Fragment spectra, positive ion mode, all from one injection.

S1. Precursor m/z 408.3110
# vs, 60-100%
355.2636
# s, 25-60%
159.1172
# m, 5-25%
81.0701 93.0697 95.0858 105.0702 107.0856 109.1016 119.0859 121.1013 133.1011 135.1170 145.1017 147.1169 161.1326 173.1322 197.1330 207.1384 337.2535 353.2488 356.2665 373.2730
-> [M+NH4]+ of C24H38O4; a weak lead is 7alpha-hydroxy-3-oxo-5beta-cholan-24-oate, CC(CCC(=O)O)C1CCC2C3C(O)CC4CC(=O)CCC4(C)C3CCC12C or something close to it. Confidence 0.66. tR 4.2 min.
Peak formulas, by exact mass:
- 81.0701 C6H9+
- 93.0697 C7H9+
- 95.0858 C7H11+
- 105.0702 C8H9+
- 107.0856 C8H11+
- 109.1016 C8H13+
- 119.0859 C9H11+
- 121.1013 C9H13+
- 133.1011 C10H13+
- 135.1170 C10H15+
- 145.1017 C11H13+
- 147.1169 C11H15+
- 159.1172 C12H15+
- 161.1326 C12H17+
- 173.1322 C13H17+
- 197.1330 C15H17+
- 207.1384 C13H19O2+
- 337.2535 C24H33O+
- 355.2636 C24H35O2+
Structure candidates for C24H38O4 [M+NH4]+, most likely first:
- 30% Apocholic acid, CC(CCC(=O)O)C1CCC2=C3CCC4CC(O)CCC4(C)C3CC(O)C21C
- 12% 7alpha-hydroxy-3-oxo-5beta-cholan-24-oate, CC(CCC(=O)O)C1CCC2C3C(O)CC4CC(=O)CCC4(C)C3CCC12C
- 58% not listed

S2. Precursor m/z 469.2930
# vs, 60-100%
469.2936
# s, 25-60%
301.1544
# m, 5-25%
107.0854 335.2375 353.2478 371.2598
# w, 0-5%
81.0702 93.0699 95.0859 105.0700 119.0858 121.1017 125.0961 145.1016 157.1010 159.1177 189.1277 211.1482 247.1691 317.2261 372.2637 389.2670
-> The ion is C27H42NaO5+. Another ion of the same compound would help confirm this. Confidence 0.94. tR 4.2 min.
Peak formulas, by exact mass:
- 81.0702 C6H9+
- 93.0699 C7H9+
- 95.0859 C7H11+
- 105.0700 C8H9+
- 107.0854 C8H11+
- 119.0858 C9H11+
- 121.1017 C9H13+
- 125.0961 C8H13O+
- 145.1016 C11H13+
- 157.1010 C12H13+
- 159.1177 C12H15+
- 189.1277 C13H17O+
- 211.1482 C16H19+
- 247.1691 C16H23O2+
- 317.2261 C24H29+
- 335.2375 C24H31O+
- 353.2478 C24H33O2+
- 371.2598 C24H35O3+
- 389.2670 C22H38NaO4+
- 469.2936 precursor

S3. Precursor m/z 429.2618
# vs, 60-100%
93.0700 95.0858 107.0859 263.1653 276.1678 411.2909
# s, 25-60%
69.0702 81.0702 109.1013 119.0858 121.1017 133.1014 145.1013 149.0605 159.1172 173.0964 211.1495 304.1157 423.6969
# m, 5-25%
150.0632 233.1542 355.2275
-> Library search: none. No formula scored well. Small ions: 159.1172 C12H15+, 145.1013 C11H13+, 133.1014 C10H13+, 121.1017 C9H13+, 119.0858 C9H11+, 109.1013 C8H13+, 107.0859 C8H11+, 95.0858 C7H11+, 93.0700 C7H9+, 81.0702 C6H9+, 69.0702 C5H9+. tR 4.2 min.

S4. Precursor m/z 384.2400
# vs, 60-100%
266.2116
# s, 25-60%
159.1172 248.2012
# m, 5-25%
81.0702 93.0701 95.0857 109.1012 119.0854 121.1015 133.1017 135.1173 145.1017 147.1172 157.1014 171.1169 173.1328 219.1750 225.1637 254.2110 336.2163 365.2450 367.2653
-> Best ion formula, uncertain: C20H34NO6+. Confidence 0.76. tR 4.2 min.
Peak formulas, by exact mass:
- 81.0702 C6H9+
- 93.0701 C7H9+
- 95.0857 C7H11+
- 109.1012 C8H13+
- 119.0854 C9H11+
- 121.1015 C9H13+
- 133.1017 C10H13+
- 135.1173 C10H15+
- 145.1017 C11H13+
- 147.1172 C11H15+
- 157.1014 C12H13+
- 159.1172 C12H15+
- 171.1169 C13H15+
- 173.1328 C13H17+
- 219.1750 C15H23O+
- 225.1637 C17H21+
- 248.2012 C16H26NO+
- 254.2110 C15H28NO2+
- 266.2116 C16H28NO2+

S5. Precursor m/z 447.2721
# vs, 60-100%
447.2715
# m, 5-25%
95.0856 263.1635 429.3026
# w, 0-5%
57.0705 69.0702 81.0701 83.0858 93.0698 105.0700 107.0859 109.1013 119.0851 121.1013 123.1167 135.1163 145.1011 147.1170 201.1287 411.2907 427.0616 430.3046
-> Ion C24H40NaO6+, likely [M+Na]+ of C24H40O6; structure open. Confidence 0.85. tR 4.2 min.
Peak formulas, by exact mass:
- 57.0705 C4H9+
- 69.0702 C5H9+
- 81.0701 C6H9+
- 83.0858 C6H11+
- 93.0698 C7H9+
- 95.0856 C7H11+
- 105.0700 C8H9+
- 107.0859 C8H11+
- 109.1013 C8H13+
- 119.0851 C9H11+
- 121.1013 C9H13+
- 123.1167 C9H15+
- 135.1163 C10H15+
- 145.1011 C11H13+
- 147.1170 C11H15+
- 447.2715 precursor

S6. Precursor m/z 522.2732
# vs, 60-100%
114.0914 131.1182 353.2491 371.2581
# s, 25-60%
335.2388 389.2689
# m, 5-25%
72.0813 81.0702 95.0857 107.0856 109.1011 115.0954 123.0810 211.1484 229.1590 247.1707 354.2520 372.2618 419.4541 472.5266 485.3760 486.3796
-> Best ion formula, uncertain: C24H44NO9S+. This scan alone may not settle the call. tR 4.2 min.

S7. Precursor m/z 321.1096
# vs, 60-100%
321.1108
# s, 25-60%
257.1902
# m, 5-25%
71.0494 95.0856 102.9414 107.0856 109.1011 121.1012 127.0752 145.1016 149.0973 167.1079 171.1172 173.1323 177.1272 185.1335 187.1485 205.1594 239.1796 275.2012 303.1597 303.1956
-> Best ion formula, uncertain: C18H18NaO4+. This scan alone may not settle the call. tR 4.3 min.

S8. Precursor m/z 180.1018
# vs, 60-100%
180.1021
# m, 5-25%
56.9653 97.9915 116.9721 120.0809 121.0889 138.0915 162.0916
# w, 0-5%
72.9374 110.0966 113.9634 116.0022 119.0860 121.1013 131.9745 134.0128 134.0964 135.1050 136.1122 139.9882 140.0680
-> The ion is C10H14NO2+. Confidence 0.99. tR 4.3 min.
Peak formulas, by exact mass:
- 110.0966 C7H12N+
- 119.0860 C9H11+
- 120.0809 C8H10N+
- 121.0889 C8H11N+•
- 121.1013 C9H13+
- 134.0964 C9H12N+
- 136.1122 C9H14N+
- 138.0915 C8H12NO+
- 162.0916 C10H12NO+
- 180.1021 precursor

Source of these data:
Organism: Rattus norvegicus
Instrument: Q Exactive
Study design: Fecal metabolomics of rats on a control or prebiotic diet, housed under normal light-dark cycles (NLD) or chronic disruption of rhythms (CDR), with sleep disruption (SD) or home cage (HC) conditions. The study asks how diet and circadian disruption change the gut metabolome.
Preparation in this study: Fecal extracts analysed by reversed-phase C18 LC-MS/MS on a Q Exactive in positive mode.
Run details: material: feces; setting: chronic disruption of rhythms; treatment: prebiotic diet
Project: ONR Primary - Rat - fecal
Repository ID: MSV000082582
